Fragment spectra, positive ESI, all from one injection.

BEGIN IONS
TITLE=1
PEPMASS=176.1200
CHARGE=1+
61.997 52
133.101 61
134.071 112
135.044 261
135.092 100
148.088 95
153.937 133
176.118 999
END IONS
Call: Ion formula probably C10H14N3+. RT 505 s.

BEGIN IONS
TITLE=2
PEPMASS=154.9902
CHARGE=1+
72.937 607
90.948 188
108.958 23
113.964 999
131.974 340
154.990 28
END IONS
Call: Likely inorganic or metal-containing ion. Confidence 0.80. RT 506 s.

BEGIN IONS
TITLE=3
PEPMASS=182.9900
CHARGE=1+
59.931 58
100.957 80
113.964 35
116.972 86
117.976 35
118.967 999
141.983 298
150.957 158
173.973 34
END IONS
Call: Likely inorganic or metal-containing ion. Confidence 0.80. RT 506 s.

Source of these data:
Source: Rattus norvegicus
Instrument: Q Exactive
This injection: method: C18 reverse phase, positive mode, Q Exactive; setting: site MI; extract: 50% MeOH; material: cecum
Title: CMI - SEED - Cecum Metabolomics
